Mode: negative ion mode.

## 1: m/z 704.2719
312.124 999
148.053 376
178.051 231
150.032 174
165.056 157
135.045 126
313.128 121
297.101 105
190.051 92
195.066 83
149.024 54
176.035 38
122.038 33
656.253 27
Best ion formula, uncertain: C38H42NO12-. Collision energy 27.5.
Assigned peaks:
  135.045 = C8H7O2-
  148.053 = C9H8O2-•
  149.024 = C8H5O3-
  150.032 = C8H6O3-•
  165.056 = C9H9O3-
  178.051 = C9H8NO3-
  190.051 = C10H8NO3-
  195.066 = C10H11O4-
  297.101 = C17H15NO4-•
  312.124 = C18H18NO4-

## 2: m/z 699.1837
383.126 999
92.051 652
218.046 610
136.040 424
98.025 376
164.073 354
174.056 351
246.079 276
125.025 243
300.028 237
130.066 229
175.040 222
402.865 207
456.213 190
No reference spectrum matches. No formula scored well. By mass alone: 130.066 C9H8N-, 125.025 C6H5O3-, 98.025 C4H4NO2-, 92.051 C6H6N-. Collision energy 27.5.

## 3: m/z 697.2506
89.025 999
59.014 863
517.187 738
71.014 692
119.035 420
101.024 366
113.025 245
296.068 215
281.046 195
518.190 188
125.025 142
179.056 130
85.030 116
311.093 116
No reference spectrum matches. No formula scored well. Losses from the precursor: C6H12O6 to 517.187. By mass alone: 125.025 C6H5O3-, 119.035 C4H7O4-, 113.025 C5H5O3-, 101.024 C4H5O3-, 89.025 C3H5O3-, 85.030 C4H5O2-, 71.014 C3H3O2-, 59.014 C2H3O2-. Collision energy 27.5.

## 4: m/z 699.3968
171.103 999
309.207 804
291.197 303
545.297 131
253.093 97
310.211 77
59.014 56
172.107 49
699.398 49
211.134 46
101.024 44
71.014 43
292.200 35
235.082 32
Ion C36H59O13-, likely [M-H]- of C36H60O13; structure open. Collision energy 27.5.
Assigned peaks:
  59.014 = C2H3O2-
  71.014 = C3H3O2-
  101.024 = C4H5O3-
  171.103 = C9H15O3-
  211.134 = C12H19O3-
  253.093 = C9H17O8-
  291.197 = C18H27O3-
  309.207 = C18H29O4-
  545.297 = C27H45O11-
  699.398 = C36H59O13- (precursor)

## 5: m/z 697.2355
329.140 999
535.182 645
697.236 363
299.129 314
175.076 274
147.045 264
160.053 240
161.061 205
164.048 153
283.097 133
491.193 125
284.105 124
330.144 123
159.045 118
Ion C32H41O17-, likely [M-H]- of C32H42O17; structure open. Collision energy 27.5.
Assigned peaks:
  147.045 = C9H7O2-
  159.045 = C10H7O2-
  160.053 = C10H8O2-•
  161.061 = C10H9O2-
  164.048 = C9H8O3-•
  175.076 = C11H11O2-
  283.097 = C17H15O4-
  299.129 = C18H19O4-
  329.140 = C19H21O5-
  491.193 = C25H31O10-
  535.182 = C26H31O12-
  697.236 = C32H41O17- (precursor)

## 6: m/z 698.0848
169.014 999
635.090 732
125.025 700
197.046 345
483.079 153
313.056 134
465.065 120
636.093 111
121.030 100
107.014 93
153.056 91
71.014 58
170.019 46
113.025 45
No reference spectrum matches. No formula scored well. By mass alone: 153.056 C8H9O3-, 125.025 C6H5O3-, 71.014 C3H3O2-. Collision energy 27.5.

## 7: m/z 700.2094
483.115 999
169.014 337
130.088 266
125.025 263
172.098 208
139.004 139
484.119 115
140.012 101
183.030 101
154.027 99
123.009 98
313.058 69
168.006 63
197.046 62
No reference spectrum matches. No formula scored well. By mass alone: 172.098 C8H14NO3-, 130.088 C6H12NO2-, 125.025 C6H5O3-. Collision energy 27.5.

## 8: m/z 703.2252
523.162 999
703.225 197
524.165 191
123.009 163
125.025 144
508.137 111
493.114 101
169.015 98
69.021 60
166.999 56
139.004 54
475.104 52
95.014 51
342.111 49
Best ion formula, uncertain: C34H39O16-. Collision energy 27.5.
Assigned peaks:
  95.014 = C5H3O2-
  125.025 = C6H5O3-
  169.015 = C7H5O5-
  493.114 = C26H21O10-
  508.137 = C27H24O10-•
  523.162 = C28H27O10-
  703.225 = C34H39O16- (precursor)

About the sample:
Source given for the study: Persicaria chinensis
Instrument: Q Exactive
Dataset: Reference metabolome of Persicaria chinensis, several tissues, redundant spectra removed
